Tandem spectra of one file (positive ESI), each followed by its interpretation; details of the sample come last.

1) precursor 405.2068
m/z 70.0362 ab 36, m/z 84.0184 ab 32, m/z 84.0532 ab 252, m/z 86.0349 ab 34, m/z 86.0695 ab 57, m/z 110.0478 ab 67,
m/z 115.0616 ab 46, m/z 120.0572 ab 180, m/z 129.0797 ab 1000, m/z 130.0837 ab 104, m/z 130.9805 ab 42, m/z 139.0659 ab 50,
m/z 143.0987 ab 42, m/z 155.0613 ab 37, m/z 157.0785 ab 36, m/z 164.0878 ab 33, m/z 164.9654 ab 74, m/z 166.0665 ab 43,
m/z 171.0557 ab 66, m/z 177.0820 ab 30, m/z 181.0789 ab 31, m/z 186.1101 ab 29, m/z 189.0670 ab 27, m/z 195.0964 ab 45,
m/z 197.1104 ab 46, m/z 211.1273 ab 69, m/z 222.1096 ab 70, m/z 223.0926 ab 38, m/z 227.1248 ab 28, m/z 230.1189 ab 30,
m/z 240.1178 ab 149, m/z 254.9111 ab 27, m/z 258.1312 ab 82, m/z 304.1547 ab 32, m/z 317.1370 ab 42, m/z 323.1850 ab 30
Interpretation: Reads as magnesium adduct ion (MgC14H34N2O8Na+). RT = 128 s

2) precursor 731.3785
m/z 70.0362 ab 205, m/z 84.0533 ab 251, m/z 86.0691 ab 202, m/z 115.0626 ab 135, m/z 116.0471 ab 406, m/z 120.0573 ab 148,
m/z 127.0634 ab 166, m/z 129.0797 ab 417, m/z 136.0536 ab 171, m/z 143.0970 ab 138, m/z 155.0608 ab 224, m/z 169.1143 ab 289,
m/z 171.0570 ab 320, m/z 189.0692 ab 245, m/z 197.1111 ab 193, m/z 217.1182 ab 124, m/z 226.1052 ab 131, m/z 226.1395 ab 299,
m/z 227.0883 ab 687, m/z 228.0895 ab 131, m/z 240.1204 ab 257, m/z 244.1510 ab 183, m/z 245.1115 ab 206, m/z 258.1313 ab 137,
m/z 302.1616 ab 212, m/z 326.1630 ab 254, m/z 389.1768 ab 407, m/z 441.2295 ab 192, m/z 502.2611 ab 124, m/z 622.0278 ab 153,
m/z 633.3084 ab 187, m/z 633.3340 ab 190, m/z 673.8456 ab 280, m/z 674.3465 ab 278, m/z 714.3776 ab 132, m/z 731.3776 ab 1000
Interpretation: By mass alone: 155.0608 C10H7N2+. RT = 178 s

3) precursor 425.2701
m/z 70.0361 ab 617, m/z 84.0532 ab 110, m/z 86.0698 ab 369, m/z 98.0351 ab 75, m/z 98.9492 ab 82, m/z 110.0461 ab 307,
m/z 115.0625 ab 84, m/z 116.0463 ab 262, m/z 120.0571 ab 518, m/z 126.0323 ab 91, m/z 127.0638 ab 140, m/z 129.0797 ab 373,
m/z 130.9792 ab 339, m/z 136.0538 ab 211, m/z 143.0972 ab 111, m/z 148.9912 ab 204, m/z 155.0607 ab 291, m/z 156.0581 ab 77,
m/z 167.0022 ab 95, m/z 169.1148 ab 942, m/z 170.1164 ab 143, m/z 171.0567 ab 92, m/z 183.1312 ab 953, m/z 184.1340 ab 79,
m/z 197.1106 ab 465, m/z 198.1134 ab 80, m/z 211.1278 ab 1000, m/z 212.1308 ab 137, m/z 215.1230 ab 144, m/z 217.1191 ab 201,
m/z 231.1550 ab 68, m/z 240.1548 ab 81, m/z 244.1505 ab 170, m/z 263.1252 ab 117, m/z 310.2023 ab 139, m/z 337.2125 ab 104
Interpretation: By mass alone: 155.0607 C10H7N2+, 98.0351 C3H4N3O+. RT = 171 s

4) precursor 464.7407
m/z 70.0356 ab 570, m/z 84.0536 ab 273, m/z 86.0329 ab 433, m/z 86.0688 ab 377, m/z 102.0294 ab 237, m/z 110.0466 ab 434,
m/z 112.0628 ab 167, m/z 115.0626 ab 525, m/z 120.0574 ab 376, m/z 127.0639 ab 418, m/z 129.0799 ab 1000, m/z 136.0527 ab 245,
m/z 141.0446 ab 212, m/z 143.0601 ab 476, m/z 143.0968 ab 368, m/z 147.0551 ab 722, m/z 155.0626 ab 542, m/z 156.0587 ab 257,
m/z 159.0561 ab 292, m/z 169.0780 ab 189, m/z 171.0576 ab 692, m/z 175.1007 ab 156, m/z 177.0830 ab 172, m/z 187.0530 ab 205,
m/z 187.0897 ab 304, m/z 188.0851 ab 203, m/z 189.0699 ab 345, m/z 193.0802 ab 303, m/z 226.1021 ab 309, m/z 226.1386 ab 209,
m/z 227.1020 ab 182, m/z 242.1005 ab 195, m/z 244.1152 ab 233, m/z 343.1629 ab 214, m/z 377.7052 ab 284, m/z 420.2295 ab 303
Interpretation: By mass alone: 143.0601 C9H7N2+, 141.0446 C9H5N2+. RT = 151 s

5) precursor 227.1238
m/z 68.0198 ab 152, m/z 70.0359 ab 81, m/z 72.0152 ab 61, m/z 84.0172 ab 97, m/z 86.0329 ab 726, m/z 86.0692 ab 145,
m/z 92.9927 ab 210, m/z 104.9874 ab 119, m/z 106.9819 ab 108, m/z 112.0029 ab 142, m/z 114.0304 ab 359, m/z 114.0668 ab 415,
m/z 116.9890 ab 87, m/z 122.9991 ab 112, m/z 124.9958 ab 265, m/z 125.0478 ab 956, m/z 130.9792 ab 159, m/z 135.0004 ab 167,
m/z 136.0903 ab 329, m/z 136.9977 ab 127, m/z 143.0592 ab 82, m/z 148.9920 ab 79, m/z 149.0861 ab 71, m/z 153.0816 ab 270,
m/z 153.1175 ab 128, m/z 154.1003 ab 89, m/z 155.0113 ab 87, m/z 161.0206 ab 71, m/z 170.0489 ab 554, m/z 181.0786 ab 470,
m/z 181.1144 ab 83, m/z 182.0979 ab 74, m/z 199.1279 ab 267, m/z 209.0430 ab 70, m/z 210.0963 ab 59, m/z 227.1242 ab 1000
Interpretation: Mass differences fit CO to 199.1279. RT = 123 s

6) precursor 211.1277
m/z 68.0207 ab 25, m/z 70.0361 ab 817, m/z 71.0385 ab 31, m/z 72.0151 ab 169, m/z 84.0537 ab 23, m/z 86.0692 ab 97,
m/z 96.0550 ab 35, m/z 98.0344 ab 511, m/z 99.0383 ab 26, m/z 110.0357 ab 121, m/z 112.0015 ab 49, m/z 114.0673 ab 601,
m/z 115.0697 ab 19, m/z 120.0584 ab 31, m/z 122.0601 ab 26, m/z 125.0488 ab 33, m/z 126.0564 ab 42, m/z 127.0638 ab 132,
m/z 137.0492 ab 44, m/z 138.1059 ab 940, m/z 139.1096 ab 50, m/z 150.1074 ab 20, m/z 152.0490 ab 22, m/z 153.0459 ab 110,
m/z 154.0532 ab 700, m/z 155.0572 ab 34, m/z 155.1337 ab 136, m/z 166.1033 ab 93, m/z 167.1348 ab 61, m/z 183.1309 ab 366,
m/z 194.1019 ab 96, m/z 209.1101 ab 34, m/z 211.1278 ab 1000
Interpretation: Mass differences fit NH3 to 194.1019. RT = 163 s

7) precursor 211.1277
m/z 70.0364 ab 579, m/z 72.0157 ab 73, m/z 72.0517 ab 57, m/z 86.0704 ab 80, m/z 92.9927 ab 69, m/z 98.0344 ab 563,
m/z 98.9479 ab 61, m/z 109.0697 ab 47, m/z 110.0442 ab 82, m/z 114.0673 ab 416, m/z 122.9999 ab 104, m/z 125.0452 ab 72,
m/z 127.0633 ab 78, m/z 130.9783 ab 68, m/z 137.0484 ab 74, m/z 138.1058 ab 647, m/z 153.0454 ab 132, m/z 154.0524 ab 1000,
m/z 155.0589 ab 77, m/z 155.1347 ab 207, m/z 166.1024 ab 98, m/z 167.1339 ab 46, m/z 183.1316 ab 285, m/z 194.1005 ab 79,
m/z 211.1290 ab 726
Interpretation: Mass differences fit CO to 183.1316. RT = 199 s

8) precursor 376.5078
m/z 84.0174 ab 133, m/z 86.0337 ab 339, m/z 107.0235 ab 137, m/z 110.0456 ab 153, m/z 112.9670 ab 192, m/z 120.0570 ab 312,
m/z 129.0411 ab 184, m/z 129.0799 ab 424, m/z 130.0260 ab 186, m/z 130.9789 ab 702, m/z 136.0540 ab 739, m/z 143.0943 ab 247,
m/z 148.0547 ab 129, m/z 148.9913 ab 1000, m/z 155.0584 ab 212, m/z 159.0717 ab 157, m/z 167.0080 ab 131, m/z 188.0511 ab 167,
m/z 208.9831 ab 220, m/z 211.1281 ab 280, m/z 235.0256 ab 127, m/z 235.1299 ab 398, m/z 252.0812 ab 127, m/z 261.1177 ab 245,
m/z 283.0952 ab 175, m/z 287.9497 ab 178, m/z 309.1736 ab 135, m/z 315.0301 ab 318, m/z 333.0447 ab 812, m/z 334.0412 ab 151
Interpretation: Reads as inorganic or metal-containing ion. A better scan would help confirm this. RT = 89 s

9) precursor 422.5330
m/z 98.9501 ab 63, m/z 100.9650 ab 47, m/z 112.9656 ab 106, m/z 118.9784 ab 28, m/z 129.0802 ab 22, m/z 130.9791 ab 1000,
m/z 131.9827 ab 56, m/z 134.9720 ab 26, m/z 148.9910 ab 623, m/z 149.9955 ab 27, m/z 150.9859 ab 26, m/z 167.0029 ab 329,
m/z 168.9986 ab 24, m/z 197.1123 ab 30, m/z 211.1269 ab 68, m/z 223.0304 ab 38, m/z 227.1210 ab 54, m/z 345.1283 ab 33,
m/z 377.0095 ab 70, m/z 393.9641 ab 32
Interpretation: Reads as inorganic or metal-containing ion. RT = 118 s

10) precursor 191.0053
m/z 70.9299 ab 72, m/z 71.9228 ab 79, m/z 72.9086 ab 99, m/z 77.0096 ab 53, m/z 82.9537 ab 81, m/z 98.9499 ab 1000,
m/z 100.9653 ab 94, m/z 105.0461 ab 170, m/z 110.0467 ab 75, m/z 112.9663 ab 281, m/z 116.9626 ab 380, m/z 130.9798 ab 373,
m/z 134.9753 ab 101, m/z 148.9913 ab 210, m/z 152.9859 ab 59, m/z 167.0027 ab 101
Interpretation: Reads as inorganic or metal-containing ion. RT = 108 s

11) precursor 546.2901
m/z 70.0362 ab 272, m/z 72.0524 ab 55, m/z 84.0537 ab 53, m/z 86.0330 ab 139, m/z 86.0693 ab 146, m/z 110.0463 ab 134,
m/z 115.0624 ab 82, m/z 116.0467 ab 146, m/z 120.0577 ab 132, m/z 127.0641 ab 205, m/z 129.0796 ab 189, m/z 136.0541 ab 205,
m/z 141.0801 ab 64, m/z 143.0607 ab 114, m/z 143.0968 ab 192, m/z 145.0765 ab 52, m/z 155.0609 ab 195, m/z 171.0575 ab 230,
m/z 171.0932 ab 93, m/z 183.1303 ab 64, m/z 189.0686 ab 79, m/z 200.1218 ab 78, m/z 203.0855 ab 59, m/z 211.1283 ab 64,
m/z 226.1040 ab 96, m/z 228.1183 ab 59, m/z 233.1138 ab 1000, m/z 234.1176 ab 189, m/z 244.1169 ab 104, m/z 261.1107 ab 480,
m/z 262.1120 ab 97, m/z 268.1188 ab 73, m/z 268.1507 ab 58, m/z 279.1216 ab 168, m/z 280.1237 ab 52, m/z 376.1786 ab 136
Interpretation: By mass alone: 155.0609 C10H7N2+, 145.0765 C9H9N2+, 143.0607 C9H7N2+. RT = 164 s

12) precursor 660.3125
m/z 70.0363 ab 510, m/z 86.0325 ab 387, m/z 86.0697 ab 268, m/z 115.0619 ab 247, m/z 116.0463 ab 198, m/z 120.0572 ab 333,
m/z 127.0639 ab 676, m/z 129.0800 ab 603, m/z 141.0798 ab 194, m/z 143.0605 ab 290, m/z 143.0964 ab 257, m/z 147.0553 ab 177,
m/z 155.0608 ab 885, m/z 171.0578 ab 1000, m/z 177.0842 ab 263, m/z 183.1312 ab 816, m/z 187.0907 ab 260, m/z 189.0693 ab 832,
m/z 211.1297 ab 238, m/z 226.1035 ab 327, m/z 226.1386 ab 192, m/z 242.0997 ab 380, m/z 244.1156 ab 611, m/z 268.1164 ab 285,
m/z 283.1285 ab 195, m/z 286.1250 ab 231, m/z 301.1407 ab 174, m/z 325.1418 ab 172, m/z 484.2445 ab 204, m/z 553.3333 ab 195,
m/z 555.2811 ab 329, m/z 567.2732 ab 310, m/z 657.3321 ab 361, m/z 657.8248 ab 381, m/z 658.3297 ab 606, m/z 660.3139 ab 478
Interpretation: By mass alone: 155.0608 C10H7N2+, 143.0605 C9H7N2+. RT = 157 s

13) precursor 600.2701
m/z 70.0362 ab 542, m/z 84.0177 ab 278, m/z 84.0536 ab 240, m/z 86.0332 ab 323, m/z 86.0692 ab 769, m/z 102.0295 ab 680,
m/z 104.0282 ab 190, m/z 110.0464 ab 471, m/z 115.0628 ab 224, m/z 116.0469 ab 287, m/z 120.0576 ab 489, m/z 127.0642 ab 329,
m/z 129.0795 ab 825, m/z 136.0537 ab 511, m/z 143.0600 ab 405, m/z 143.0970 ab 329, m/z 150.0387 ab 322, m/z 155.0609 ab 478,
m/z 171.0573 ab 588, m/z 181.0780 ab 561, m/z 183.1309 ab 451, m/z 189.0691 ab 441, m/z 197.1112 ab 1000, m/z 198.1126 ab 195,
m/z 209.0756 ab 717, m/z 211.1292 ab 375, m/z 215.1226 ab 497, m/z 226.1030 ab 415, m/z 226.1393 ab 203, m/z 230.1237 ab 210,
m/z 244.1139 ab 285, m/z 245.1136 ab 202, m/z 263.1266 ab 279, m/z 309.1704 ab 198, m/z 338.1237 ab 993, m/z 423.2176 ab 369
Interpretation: By mass alone: 155.0609 C10H7N2+, 143.0600 C9H7N2+. RT = 180 s

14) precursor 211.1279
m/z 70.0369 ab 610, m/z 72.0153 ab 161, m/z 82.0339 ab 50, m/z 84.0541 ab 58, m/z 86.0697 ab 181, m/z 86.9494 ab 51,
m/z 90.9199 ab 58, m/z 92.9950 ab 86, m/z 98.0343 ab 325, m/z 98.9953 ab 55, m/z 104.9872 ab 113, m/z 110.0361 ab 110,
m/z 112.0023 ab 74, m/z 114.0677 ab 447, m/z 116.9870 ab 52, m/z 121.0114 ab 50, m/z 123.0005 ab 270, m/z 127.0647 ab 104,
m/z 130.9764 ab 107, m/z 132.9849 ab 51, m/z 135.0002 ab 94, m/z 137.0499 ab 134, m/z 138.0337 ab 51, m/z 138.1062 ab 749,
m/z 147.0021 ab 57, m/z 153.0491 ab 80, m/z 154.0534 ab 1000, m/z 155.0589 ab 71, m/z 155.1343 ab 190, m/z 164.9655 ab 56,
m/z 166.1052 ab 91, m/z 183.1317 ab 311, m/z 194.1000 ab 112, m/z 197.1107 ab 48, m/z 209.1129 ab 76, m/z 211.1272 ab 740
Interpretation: Mass differences fit NH3 to 194.1000, CO to 183.1317. By mass alone: 98.0343 C3H4N3O+. RT = 92 s

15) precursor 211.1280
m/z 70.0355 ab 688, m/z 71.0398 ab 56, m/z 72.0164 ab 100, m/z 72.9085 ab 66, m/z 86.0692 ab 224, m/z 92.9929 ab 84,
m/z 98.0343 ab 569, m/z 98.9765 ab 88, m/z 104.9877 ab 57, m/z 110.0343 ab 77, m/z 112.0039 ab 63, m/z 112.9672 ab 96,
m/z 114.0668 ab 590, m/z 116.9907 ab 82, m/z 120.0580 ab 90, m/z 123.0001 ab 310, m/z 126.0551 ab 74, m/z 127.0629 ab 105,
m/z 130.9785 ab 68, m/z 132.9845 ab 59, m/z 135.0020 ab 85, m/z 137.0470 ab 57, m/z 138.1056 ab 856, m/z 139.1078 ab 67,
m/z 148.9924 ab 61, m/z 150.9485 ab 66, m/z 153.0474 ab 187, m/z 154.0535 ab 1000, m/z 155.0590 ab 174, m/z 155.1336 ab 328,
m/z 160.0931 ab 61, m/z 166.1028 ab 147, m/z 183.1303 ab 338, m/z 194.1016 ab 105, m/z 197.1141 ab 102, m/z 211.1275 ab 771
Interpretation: Mass differences fit NH3 to 194.1016. RT = 127 s

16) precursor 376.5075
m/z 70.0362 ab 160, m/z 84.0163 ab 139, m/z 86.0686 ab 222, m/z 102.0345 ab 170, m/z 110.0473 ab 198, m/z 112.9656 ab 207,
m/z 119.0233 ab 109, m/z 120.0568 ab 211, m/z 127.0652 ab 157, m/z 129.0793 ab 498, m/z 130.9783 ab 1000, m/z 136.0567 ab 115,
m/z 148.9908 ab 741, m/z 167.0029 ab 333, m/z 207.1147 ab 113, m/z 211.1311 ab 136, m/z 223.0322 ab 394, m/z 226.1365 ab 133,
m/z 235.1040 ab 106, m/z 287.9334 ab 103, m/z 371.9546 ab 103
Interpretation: Reads as inorganic or metal-containing ion. A better scan would help confirm this. RT = 230 s

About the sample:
Source: Staphylococcus sp.
Mass spectrometer: impact HD
Study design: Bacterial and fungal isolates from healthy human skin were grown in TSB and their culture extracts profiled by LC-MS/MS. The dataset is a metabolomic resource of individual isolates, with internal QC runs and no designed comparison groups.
Run details: setting: human skin isolate; material: culture extract of skin isolate; medium: TSB; extract: SPE HLB, 100% MeOH elution
Title: Human Skin Microbiome Isolates
